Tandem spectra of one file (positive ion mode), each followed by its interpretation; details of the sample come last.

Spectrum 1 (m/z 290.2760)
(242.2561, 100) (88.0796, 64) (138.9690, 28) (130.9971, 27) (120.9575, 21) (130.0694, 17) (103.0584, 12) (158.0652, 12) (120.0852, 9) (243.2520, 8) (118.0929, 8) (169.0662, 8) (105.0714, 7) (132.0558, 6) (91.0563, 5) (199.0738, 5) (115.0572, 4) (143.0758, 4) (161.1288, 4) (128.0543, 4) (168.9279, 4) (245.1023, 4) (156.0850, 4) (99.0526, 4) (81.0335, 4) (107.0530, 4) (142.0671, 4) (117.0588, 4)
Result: Formula: undetermined. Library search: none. Retention 69 s.

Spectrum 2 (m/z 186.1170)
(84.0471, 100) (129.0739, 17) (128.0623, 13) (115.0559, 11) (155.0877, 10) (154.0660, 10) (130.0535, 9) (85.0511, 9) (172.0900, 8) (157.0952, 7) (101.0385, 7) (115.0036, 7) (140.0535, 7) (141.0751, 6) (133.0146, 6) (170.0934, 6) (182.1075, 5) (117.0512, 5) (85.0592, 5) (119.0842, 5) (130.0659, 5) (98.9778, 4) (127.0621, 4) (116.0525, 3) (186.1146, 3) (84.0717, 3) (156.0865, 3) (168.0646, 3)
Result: Formula: undetermined. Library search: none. Retention 73 s.

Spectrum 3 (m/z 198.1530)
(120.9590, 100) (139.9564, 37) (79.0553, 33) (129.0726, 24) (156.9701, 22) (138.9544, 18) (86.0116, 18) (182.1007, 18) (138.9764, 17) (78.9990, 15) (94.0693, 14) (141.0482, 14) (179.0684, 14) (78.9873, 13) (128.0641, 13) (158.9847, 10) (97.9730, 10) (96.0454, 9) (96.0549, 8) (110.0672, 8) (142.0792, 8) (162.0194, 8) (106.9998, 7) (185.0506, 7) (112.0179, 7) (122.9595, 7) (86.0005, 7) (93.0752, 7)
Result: Formula: undetermined. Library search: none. Retention 74 s.

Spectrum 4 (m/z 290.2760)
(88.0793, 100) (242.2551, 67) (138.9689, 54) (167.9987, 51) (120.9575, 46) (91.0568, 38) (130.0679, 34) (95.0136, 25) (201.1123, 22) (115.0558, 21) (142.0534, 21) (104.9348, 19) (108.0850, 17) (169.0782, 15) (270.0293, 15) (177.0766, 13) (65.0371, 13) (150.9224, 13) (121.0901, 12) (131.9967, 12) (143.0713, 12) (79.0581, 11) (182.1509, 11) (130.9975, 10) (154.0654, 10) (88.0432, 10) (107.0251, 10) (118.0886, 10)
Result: Formula: undetermined. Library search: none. Retention 75 s.

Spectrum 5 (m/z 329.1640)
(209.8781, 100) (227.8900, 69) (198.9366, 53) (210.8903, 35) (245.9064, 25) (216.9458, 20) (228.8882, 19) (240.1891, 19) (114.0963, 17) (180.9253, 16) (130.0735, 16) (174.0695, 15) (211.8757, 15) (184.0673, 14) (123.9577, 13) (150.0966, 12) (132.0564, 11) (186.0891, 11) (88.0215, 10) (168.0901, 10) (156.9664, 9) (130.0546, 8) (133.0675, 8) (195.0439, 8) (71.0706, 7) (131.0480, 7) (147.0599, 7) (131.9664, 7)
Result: Formula: undetermined. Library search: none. Retention 79 s.

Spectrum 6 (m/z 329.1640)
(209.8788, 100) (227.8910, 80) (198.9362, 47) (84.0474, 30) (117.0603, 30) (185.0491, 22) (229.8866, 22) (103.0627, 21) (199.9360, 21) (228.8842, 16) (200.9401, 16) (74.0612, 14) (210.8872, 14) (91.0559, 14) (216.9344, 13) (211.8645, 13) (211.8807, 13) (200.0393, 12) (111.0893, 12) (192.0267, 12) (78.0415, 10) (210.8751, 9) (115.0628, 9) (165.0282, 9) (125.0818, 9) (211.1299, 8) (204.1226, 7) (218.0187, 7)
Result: By mass alone: 74.0612 C3H8NO+. Formula: undetermined. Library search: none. Retention 83 s.

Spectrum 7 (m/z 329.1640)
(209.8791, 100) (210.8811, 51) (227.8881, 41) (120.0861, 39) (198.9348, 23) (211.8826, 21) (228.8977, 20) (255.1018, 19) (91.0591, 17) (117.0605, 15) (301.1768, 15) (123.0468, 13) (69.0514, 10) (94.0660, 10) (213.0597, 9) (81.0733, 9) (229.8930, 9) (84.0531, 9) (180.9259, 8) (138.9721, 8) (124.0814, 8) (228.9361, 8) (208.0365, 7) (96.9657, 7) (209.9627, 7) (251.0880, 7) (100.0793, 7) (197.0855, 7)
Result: By mass alone: 94.0660 C6H8N+. Formula: undetermined. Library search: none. Retention 84 s.

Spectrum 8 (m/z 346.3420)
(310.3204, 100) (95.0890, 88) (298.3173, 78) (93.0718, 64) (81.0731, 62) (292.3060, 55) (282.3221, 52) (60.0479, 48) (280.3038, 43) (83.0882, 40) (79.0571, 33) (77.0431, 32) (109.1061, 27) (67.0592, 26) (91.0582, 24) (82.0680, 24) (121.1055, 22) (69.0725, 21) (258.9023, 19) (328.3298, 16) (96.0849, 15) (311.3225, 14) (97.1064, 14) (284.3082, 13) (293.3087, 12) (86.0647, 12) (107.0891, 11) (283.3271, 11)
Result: Neutral losses: H2O to 328.3298, 2 H2O to 310.3204. Formula: undetermined. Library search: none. Retention 85 s.

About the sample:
Species: Rhizoctonia solani
Acquired on: Xevo G2 Q-Tof
Preparation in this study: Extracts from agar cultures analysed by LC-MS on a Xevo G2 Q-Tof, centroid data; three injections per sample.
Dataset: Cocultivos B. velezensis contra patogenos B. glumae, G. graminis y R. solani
